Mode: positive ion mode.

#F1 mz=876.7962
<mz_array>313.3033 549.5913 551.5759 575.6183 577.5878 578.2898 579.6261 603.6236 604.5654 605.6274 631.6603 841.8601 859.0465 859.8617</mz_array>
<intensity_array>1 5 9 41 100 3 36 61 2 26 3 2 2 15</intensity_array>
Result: The ion is C55H106NO6+. This scan alone may not settle the call. Eluted at 71.1 min.

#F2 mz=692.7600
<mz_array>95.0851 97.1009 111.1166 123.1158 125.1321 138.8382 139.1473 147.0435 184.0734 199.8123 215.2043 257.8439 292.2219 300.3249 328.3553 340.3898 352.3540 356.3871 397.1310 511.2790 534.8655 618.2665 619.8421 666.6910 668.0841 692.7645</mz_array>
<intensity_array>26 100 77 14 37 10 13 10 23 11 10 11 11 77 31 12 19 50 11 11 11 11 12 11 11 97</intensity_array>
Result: Reads as inorganic or metal-containing ion. This scan alone may not settle the call. Eluted at 70.6 min.

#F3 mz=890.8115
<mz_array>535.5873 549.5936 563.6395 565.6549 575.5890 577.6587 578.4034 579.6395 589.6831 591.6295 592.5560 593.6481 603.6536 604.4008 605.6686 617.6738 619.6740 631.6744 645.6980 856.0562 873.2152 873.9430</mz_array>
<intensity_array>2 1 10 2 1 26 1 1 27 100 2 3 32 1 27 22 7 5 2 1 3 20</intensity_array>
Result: Ion formula probably C56H108NO6+. Eluted at 71.2 min.

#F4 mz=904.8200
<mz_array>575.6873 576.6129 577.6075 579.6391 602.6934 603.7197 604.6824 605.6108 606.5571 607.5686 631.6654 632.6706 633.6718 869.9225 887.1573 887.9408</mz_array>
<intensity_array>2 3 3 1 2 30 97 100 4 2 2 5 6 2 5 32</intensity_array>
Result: Ion formula probably C57H108NO6+. What was isolated is the M+2 isotope of that ion. Eluted at 70.8 min.

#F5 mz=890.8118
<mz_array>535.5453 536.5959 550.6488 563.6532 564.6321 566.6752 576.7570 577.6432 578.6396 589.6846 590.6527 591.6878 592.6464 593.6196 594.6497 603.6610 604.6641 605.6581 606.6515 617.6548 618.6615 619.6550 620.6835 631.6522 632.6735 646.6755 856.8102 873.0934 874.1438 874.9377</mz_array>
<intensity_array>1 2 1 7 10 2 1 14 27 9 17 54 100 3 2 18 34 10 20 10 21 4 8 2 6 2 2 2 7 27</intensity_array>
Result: Ion formula probably C56H108NO6+. This scan alone may not settle the call. Eluted at 71.1 min.

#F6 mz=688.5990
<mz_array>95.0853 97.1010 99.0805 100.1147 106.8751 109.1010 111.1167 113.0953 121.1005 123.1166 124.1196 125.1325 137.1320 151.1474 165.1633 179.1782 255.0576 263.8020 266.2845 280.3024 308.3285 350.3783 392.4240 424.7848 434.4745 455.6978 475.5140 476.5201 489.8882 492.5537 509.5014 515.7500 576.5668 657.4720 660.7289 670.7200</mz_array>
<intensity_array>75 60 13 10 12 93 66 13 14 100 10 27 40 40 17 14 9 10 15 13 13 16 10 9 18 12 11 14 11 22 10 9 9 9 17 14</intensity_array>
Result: Ion formula probably C47H78NO2+. Eluted at 70.7 min.
Fragment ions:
m/z 95.0853 C7H11+
m/z 97.1010 C7H13+
m/z 99.0805 C6H11O+
m/z 109.1010 C8H13+
m/z 111.1167 C8H15+
m/z 113.0953 C7H13O+
m/z 121.1005 C9H13+
m/z 123.1166 C9H15+
m/z 125.1325 C9H17+
m/z 137.1320 C10H17+
m/z 151.1474 C11H19+
m/z 165.1633 C12H21+
m/z 179.1782 C13H23+
m/z 266.2845 C18H36N+
m/z 308.3285 C21H42N+
m/z 350.3783 C24H48N+
m/z 392.4240 C27H54N+
m/z 476.5201 C33H66N+

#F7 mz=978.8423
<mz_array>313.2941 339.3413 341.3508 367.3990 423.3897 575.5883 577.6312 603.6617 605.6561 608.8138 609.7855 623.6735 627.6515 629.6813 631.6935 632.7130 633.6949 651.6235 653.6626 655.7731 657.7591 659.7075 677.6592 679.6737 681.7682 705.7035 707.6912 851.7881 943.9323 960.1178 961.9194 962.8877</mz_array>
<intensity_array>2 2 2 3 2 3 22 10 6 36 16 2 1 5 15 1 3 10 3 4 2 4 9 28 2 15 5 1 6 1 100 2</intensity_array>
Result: Ion formula probably C63H112NO6+. Eluted at 70.9 min.

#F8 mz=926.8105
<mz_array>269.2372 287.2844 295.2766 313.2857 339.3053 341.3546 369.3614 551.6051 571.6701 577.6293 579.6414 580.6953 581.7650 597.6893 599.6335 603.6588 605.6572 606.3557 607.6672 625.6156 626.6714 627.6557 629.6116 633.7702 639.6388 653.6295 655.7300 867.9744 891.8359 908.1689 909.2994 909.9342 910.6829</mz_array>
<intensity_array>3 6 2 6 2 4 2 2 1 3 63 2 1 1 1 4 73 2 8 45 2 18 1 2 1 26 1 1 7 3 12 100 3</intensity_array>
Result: Ion formula probably C59H108NO6+. Eluted at 71.0 min.
Fragment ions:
m/z 579.6414 C40H83O+
m/z 605.6572 C42H85O+
m/z 625.6156 C43H79NO+•

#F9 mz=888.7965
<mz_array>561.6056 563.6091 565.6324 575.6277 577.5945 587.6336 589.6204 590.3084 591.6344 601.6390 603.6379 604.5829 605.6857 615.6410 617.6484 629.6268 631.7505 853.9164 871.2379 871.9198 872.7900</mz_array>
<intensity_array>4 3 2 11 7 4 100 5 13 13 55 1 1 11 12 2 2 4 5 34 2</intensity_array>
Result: Ion formula probably C56H106NO6+. This scan alone may not settle the call. Eluted at 70.6 min.

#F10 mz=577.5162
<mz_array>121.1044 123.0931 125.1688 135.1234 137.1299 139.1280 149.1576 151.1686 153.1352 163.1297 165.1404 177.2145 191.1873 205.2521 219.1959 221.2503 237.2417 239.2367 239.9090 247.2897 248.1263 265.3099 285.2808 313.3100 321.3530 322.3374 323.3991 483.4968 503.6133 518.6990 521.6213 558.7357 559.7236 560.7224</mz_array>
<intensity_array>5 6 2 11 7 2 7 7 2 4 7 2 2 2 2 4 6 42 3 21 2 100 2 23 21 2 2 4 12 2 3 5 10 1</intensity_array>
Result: Ion formula probably C37H69O4+. Eluted at 70.8 min.

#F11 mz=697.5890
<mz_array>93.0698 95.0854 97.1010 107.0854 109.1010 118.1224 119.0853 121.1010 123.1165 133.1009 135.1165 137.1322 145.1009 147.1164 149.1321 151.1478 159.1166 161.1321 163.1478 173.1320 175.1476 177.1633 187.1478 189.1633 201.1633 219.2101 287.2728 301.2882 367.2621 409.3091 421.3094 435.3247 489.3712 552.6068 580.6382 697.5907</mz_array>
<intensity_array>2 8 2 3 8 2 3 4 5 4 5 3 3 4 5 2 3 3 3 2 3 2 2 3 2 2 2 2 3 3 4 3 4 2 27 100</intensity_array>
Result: Small ions: 173.1320 C13H17+, 163.1478 C12H19+, 161.1321 C12H17+, 159.1166 C12H15+, 151.1478 C11H19+, 149.1321 C11H17+, 147.1164 C11H15+, 145.1009 C11H13+, 137.1322 C10H17+, 135.1165 C10H15+, 133.1009 C10H13+, 123.1165 C9H15+, 121.1010 C9H13+, 119.0853 C9H11+, 118.1224 C6H16NO+, 109.1010 C8H13+, 107.0854 C8H11+, 97.1010 C7H13+, 95.0854 C7H11+, 93.0698 C7H9+. Eluted at 71.2 min.

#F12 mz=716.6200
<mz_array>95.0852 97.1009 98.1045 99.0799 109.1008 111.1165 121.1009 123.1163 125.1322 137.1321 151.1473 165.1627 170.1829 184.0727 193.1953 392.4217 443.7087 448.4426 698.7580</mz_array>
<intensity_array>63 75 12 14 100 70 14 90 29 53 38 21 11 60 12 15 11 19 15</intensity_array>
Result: Tentative formulas, best first: C45H82NO5+ 0.24. Small ions: 165.1627 C12H21+, 151.1473 C11H19+, 137.1321 C10H17+, 125.1322 C9H17+, 123.1163 C9H15+, 121.1009 C9H13+, 111.1165 C8H15+, 109.1008 C8H13+, 97.1009 C7H13+, 95.0852 C7H11+. Eluted at 71.0 min.

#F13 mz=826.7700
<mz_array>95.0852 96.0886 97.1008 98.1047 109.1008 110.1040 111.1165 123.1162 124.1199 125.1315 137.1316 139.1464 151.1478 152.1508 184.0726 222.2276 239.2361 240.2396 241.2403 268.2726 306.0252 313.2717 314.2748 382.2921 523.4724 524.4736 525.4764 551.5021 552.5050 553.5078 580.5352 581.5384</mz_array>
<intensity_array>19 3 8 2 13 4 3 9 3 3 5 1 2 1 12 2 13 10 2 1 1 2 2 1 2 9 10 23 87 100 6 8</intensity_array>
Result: Small ions: 137.1316 C10H17+, 123.1162 C9H15+, 109.1008 C8H13+, 97.1008 C7H13+, 95.0852 C7H11+. Eluted at 70.8 min.

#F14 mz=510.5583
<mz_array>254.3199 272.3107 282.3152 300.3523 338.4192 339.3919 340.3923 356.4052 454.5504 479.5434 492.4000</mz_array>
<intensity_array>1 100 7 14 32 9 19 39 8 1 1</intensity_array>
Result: The ion is C34H72NO+. This scan alone may not settle the call. Some main peaks are unassigned, so the spectrum may be mixed. Eluted at 70.8 min.

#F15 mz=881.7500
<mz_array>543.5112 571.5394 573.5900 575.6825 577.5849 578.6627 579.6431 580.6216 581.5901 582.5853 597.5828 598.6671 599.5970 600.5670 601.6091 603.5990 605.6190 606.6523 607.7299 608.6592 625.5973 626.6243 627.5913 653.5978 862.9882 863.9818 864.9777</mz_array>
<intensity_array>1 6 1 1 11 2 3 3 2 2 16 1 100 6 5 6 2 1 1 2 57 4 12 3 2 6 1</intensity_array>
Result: Ion C55H102NaO6+, likely [M+Na]+ of C55H102O6; structure open. Likely class: Glycerolipids. This scan alone may not settle the call. Eluted at 71.0 min.
Fragment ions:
m/z 597.5828 C38H77O4+
m/z 599.5970 C38H79O4+
m/z 627.5913 C39H79O5+

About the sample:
Sample origin: Homo sapiens
Instrument: LTQ Orbitrap Velos
Method: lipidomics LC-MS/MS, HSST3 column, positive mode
Material: primary lung fibroblasts
Treatment: mock infection (control)
Time: 36 h
Project: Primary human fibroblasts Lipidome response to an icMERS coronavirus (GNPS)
